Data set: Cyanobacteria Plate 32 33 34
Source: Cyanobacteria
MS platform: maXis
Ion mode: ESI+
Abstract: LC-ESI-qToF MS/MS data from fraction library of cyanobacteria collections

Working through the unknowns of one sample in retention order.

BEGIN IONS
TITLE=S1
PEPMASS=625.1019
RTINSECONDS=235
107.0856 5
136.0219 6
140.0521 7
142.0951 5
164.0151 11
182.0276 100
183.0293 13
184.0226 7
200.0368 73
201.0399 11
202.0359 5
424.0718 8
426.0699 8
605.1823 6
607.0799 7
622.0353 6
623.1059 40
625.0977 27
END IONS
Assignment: Best ion formula, uncertain: C24H26FN6O7S3+. Confidence 0.51.
Peak formulas, by exact mass: m/z 625.0977 C24H26FN6O7S3+ (precursor); m/z 140.0521 C7H10NS+

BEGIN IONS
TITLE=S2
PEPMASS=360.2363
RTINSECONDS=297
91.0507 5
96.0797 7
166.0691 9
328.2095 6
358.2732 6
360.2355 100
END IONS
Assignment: Tentatively Curacin D, C=CCC(CCC=CC=CCCC=CC1CSC(C2CC2C)=N1)OC or a related isomer (C22H33NOS, [M+H]+). Confidence 0.53.
Structure candidates for C22H33NOS [M+H]+, most likely first: Curacin D, C=CCC(CCC=CC=CCCC=CC1CSC(C2CC2C)=N1)OC: 0.53; C=CCC(CCC(C)=CC=CCCC=CC1CSC(C2CC2)=N1)OC: 0.16; other: 0.31
Peak formulas, by exact mass: m/z 360.2355 C22H34NOS+ (precursor); m/z 328.2095 C21H30NS+; m/z 166.0691 C9H12NS+; m/z 96.0797 C6H10N+

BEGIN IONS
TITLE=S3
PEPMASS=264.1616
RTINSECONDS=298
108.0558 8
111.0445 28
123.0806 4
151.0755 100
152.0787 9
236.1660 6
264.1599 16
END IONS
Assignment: Best ion formula, uncertain: C15H22NO3+. Confidence 0.76.
Peak formulas, by exact mass: m/z 264.1599 C15H22NO3+ (precursor); m/z 236.1660 C14H22NO2+; m/z 151.0755 C9H11O2+; m/z 123.0806 C8H11O+; m/z 111.0445 C6H7O2+

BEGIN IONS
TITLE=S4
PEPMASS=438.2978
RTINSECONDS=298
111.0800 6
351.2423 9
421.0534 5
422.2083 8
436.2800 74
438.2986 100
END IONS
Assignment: Ranked ion formulas (unconfirmed): C21H45NO6P+ 0.22.

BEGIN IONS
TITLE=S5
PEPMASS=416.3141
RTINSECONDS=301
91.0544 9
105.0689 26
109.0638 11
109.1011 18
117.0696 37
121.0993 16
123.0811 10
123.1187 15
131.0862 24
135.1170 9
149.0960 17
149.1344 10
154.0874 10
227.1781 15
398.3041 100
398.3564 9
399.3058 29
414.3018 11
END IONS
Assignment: Precursor loses H2O to 398.3041. Ranked ion formulas (unconfirmed): C26H42NO3+ 0.85. Assuming C26H42NO3+: main product ions: 398.3041 C26H40NO2+, 227.1781 C17H23+, 149.0960 C10H13O+, 135.1170 C10H15+, 131.0862 C10H11+, 123.0811 C8H11O+, 117.0696 C9H9+, 109.1011 C8H13+, 109.0638 C7H9O+, 105.0689 C8H9+, 91.0544 C7H7+.

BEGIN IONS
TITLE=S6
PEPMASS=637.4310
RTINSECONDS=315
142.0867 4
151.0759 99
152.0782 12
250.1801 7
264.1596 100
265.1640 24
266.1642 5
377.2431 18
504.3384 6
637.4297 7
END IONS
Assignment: Best ion formula, uncertain: C37H57N4O5+. This ion alone may not settle the call. Confidence 0.86.
Peak formulas, by exact mass: m/z 637.4297 C37H57N4O5+ (precursor); m/z 504.3384 C35H42N3+; m/z 377.2431 C21H33N2O4+; m/z 264.1596 C15H22NO3+; m/z 250.1801 C15H24NO2+; m/z 151.0759 C9H11O2+; m/z 142.0867 C7H12NO2+

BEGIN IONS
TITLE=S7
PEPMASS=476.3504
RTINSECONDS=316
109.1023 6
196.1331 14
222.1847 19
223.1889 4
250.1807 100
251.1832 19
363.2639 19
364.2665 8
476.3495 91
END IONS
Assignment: Ion C27H46N3O4+, likely [M+H]+ of C27H45N3O4; structure open. Confidence 0.89.
Structure candidates for C27H45N3O4 [M+H]+, most likely first: C#CCCCCC(C)C(=O)N(C)C(C(=O)N(C)C(C(=O)N1CCCC1C(C)=O)C(C)C)C(C)C (in silico): 0.21; other: 0.79
Peak formulas, by exact mass: m/z 476.3495 C27H46N3O4+ (precursor); m/z 363.2639 C21H35N2O3+; m/z 250.1807 C15H24NO2+; m/z 222.1847 C14H24NO+; m/z 196.1331 C11H18NO2+

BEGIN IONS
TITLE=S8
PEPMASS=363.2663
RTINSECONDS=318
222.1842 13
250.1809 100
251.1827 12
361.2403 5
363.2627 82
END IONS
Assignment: Ranked ion formulas (unconfirmed): C21H35N2O3+ 0.13.

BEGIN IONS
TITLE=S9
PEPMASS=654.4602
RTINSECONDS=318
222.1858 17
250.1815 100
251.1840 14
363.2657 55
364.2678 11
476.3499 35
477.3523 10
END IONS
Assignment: Likely dragonamide A, C#CCCCCC(C)C(=O)N(C)C(C(=O)N(C)C(C(=O)N(C)C(C(=O)N(C)C(Cc1ccccc1)C(N)=O)C(C)C)C(C)C)C(C)C or a close isomer (C37H59N5O5, [M+H]+). Class: Carboxylic acids and derivatives. Confidence 0.74.
Structure candidates for C37H59N5O5 [M+H]+, most likely first: dragonamide A, C#CCCCCC(C)C(=O)N(C)C(C(=O)N(C)C(C(=O)N(C)C(C(=O)N(C)C(Cc1ccccc1)C(N)=O)C(C)C)C(C)C)C(C)C: 0.74; other: 0.26
Peak formulas, by exact mass: m/z 250.1815 C15H24NO2+; m/z 222.1858 C14H24NO+

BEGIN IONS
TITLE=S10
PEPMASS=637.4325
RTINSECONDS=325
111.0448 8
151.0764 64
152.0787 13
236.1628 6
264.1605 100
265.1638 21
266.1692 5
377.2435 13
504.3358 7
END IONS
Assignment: Small ions: 151.0764 C9H11O2+, 111.0448 C6H7O2+.

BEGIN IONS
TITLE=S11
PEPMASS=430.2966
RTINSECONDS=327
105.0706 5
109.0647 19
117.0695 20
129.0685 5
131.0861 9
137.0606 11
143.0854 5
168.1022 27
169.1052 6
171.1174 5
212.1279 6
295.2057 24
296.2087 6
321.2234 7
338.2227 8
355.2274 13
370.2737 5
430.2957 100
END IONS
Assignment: Best ion formula, uncertain: C26H40NO4+. Confidence 0.63.
Peak formulas, by exact mass: m/z 430.2957 C26H40NO4+ (precursor); m/z 370.2737 C24H36NO2+; m/z 355.2274 C23H31O3+; m/z 338.2227 C23H30O2+•; m/z 295.2057 C21H27O+; m/z 212.1279 C11H18NO3+; m/z 171.1174 C13H15+; m/z 168.1022 C9H14NO2+; m/z 143.0854 C11H11+; m/z 137.0606 C8H9O2+; m/z 131.0861 C10H11+; m/z 117.0695 C9H9+; m/z 109.0647 C7H9O+; m/z 105.0706 C8H9+

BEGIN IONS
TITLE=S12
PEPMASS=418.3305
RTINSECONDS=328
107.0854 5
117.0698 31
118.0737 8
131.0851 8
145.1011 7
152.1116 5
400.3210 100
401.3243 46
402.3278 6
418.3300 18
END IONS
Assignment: Ion C26H44NO3+, likely [M+H]+ of C26H43NO3; structure open. Confidence 0.77.
Structure candidates for C26H43NO3 [M+H]+, most likely first: CCCCCC(O)C=CCCCCC(CCN)C(CCc1ccccc1)CC(=O)O: 0.13; other: 0.87
Peak formulas, by exact mass: m/z 418.3300 C26H44NO3+ (precursor); m/z 400.3210 C26H42NO2+; m/z 145.1011 C11H13+; m/z 131.0851 C10H11+; m/z 117.0698 C9H9+; m/z 107.0854 C8H11+

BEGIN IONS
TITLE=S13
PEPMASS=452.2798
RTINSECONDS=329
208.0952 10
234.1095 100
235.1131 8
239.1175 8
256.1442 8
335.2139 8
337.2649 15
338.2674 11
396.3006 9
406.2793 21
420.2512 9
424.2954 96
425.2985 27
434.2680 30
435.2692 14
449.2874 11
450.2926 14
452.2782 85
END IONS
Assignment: Precursor loses H2O to 434.2680.

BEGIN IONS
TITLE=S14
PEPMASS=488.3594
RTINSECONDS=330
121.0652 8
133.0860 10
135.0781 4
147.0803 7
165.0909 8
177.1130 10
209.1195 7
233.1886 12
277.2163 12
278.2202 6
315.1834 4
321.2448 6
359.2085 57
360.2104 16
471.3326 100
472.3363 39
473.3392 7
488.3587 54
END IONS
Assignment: [M+NH4]+ of C26H46O7, probably CC(C)(C)CC(C)(C)c1ccc(OCCOCCOCCOCCOCCOCCO)cc1. Class: Benzene and substituted derivatives. Confidence 0.75.
Structure candidates for C26H46O7 [M+NH4]+, most likely first: CC(C)(C)CC(C)(C)c1ccc(OCCOCCOCCOCCOCCOCCO)cc1: 0.75; other: 0.25
Peak formulas, by exact mass: m/z 488.3587 C26H50NO7+ (precursor); m/z 471.3326 C26H47O7+; m/z 359.2085 C18H31O7+ (*c1ccc(OCCOCCOCCOCCOCCOCCO)cc1); m/z 233.1886 C16H25O+ (*CCOc1ccc(C(C)(C)CC(C)(C)C)cc1); m/z 165.0909 C10H13O2+; m/z 147.0803 C10H11O+; m/z 121.0652 C8H9O+

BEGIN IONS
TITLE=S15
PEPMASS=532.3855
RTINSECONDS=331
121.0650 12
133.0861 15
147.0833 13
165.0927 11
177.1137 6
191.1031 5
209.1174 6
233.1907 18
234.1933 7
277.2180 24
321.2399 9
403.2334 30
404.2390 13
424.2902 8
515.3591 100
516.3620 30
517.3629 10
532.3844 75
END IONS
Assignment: [M+NH4]+ of C28H50O8, probably CC(C)(C)CC(C)(C)c1ccc(OCCOCCOCCOCCOCCOCCOCCO)cc1. Class: Benzene and substituted derivatives. Confidence 0.76.
Structure candidates for C28H50O8 [M+NH4]+, most likely first: CC(C)(C)CC(C)(C)c1ccc(OCCOCCOCCOCCOCCOCCOCCO)cc1: 0.76; CCCCCC(C)(C)c1ccc(OCCOCCOCCOCCOCCOCCOCCO)cc1: 0.04; other: 0.20
Peak formulas, by exact mass: m/z 532.3844 C28H54NO8+ (precursor); m/z 515.3591 C28H51O8+; m/z 424.2902 C20H42NO8+; m/z 403.2334 C20H35O8+ (*c1ccc(OCCOCCOCCOCCOCCOCCOCCO)cc1); m/z 233.1907 C16H25O+ (*CCOc1ccc(C(C)(C)CC(C)(C)C)cc1); m/z 209.1174 C12H17O3+; m/z 121.0650 C8H9O+

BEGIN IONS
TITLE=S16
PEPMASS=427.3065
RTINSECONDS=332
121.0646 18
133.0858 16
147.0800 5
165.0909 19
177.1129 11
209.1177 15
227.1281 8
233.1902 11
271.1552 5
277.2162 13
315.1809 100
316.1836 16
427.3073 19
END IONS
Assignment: [M+H]+ of C24H42O6, probably CC(C)(C)CC(C)(C)c1ccc(OCCOCCOCCOCCOCCO)cc1. Class: Benzene and substituted derivatives. Confidence 0.72.
Structure candidates for C24H42O6 [M+H]+, most likely first: CC(C)(C)CC(C)(C)c1ccc(OCCOCCOCCOCCOCCO)cc1: 0.72; other: 0.28
Peak formulas, by exact mass: m/z 427.3073 C24H43O6+ (precursor); m/z 315.1809 C16H27O6+ (*c1ccc(OCCOCCOCCOCCOCCO)cc1); m/z 277.2162 C18H29O2+ (*CCOCCOc1ccc(C(C)(C)CC(C)(C)C)cc1); m/z 271.1552 C14H23O5+; m/z 233.1902 C16H25O+ (*CCOc1ccc(C(C)(C)CC(C)(C)C)cc1); m/z 227.1281 C12H19O4+; m/z 209.1177 C12H17O3+; m/z 165.0909 C10H13O2+; m/z 147.0800 C10H11O+; m/z 121.0646 C8H9O+

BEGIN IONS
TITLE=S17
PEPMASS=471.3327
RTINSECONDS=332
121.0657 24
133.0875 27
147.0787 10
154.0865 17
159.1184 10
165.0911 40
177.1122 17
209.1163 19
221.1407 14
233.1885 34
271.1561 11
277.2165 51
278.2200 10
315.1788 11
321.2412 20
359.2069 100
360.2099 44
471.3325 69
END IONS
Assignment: [M+H]+ of C26H46O7; best candidate, uncertain: CC(C)(C)CC(C)(C)c1ccc(OCCOCCOCCOCCOCCOCCO)cc1. Class: Benzene and substituted derivatives. Confidence 0.59.
Structure candidates for C26H46O7 [M+H]+, most likely first: CC(C)(C)CC(C)(C)c1ccc(OCCOCCOCCOCCOCCOCCO)cc1: 0.59; other: 0.41
Peak formulas, by exact mass: m/z 471.3325 C26H47O7+ (precursor); m/z 359.2069 C18H31O7+; m/z 321.2412 C20H33O3+; m/z 315.1788 C16H27O6+; m/z 277.2165 C18H29O2+; m/z 233.1885 C16H25O+; m/z 209.1163 C12H17O3+; m/z 165.0911 C10H13O2+; m/z 121.0657 C8H9O+

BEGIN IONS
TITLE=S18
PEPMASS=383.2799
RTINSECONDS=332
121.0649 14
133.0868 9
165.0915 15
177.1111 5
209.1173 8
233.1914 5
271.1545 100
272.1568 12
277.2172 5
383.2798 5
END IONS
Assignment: [M+H]+ of C22H38O5; best candidate, uncertain: Triton X-45(n=4), CC(C)(C)CC(C)(C)c1ccc(OCCOCCOCCOCCO)cc1. Class: Benzene and substituted derivatives. Confidence 0.70.
Structure candidates for C22H38O5 [M+H]+, most likely first: Triton X-45(n=4), CC(C)(C)CC(C)(C)c1ccc(OCCOCCOCCOCCO)cc1: 0.70; CCCCCC(C)(C)c1ccc(OCCOCCOCCOCCO)cc1: 0.04; other: 0.26
Peak formulas, by exact mass: m/z 383.2798 C22H39O5+ (precursor); m/z 277.2172 C18H29O2+; m/z 271.1545 C14H23O5+; m/z 233.1914 C16H25O+; m/z 209.1173 C12H17O3+; m/z 165.0915 C10H13O2+; m/z 121.0649 C8H9O+

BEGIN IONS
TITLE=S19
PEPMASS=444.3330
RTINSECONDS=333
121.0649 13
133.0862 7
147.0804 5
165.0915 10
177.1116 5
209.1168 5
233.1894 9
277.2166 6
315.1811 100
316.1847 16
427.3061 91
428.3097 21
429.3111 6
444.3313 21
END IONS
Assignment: [M+NH4]+ of C24H42O6, probably CC(C)(C)CC(C)(C)c1ccc(OCCOCCOCCOCCOCCO)cc1. Class: Benzene and substituted derivatives. Confidence 0.75.
Structure candidates for C24H42O6 [M+NH4]+, most likely first: CC(C)(C)CC(C)(C)c1ccc(OCCOCCOCCOCCOCCO)cc1: 0.75; CCCCCC(C)(C)c1ccc(OCCOCCOCCOCCOCCO)cc1: 0.05; other: 0.20
Peak formulas, by exact mass: m/z 444.3313 C24H46NO6+ (precursor); m/z 427.3061 C24H43O6+; m/z 315.1811 C16H27O6+ (*c1ccc(OCCOCCOCCOCCOCCO)cc1); m/z 233.1894 C16H25O+ (*CCOc1ccc(C(C)(C)CC(C)(C)C)cc1); m/z 209.1168 C12H17O3+; m/z 165.0915 C10H13O2+; m/z 147.0804 C10H11O+; m/z 121.0649 C8H9O+

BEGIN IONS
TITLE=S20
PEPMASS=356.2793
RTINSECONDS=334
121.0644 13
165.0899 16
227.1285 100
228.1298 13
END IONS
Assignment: [M+NH4]+ of C20H34O4; best candidate, uncertain: CC(C)(C)CC(C)(C)c1ccc(OCCOCCOCCO)cc1. Class: Benzene and substituted derivatives. Confidence 0.63.
Structure candidates for C20H34O4 [M+NH4]+, most likely first: CC(C)(C)CC(C)(C)c1ccc(OCCOCCOCCO)cc1: 0.63; CCCCCC(C)(C)c1ccc(OCCOCCOCCO)cc1: 0.06; other: 0.31
Peak formulas, by exact mass: m/z 227.1285 C12H19O4+; m/z 165.0899 C10H13O2+; m/z 121.0644 C8H9O+

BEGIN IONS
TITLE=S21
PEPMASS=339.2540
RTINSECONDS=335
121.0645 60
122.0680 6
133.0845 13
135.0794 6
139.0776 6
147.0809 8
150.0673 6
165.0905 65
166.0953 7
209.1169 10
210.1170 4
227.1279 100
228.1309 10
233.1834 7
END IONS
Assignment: [M+H]+ of C20H34O4; best candidate, uncertain: CC(C)(C)CC(C)(C)c1ccc(OCCOCCOCCO)cc1. Confidence 0.67.
Structure candidates for C20H34O4 [M+H]+, most likely first: CC(C)(C)CC(C)(C)c1ccc(OCCOCCOCCO)cc1: 0.67; CCCCCC(C)(C)c1ccc(OCCOCCOCCO)cc1: 0.03; other: 0.30
Peak formulas, by exact mass: m/z 227.1279 C12H19O4+; m/z 209.1169 C12H17O3+; m/z 165.0905 C10H13O2+; m/z 147.0809 C10H11O+; m/z 135.0794 C9H11O+; m/z 121.0645 C8H9O+

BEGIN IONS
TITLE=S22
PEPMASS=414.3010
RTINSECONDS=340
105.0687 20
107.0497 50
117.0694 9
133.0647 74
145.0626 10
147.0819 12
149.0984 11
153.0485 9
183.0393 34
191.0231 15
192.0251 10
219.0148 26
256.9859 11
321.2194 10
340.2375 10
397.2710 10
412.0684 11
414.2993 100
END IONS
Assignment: Best ion formula, uncertain: C26H40NO3+. Confidence 0.68.
Peak formulas, by exact mass: m/z 414.2993 C26H40NO3+ (precursor); m/z 397.2710 C26H37O3+; m/z 340.2375 C23H32O2+•; m/z 321.2194 C23H29O+; m/z 133.0647 C9H9O+; m/z 117.0694 C9H9+; m/z 107.0497 C7H7O+; m/z 105.0687 C8H9+

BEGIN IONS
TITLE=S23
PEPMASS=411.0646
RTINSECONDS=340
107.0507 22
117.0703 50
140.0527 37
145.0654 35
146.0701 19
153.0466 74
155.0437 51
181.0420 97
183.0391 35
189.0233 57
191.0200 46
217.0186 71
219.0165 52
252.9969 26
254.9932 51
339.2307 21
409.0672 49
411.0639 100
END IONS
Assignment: Best ion formula, uncertain: C17H24Cl3N2OS+. What was isolated is the M+2 isotope of that ion. Confidence 0.54.

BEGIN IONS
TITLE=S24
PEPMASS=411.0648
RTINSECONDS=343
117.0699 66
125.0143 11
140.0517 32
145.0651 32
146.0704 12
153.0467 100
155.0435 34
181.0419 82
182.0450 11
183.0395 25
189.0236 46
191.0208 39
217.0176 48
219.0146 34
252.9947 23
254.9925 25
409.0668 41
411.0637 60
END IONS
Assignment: Small ions: 117.0699 C9H9+.

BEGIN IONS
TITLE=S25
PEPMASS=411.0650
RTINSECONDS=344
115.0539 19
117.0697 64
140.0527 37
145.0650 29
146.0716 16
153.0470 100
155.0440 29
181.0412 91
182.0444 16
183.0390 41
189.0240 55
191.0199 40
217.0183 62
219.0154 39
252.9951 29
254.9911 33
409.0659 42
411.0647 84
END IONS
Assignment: Small ions: 117.0697 C9H9+, 115.0539 C9H7+. Ranked ion formulas (unconfirmed): C20H15N2O6S+ 0.14.
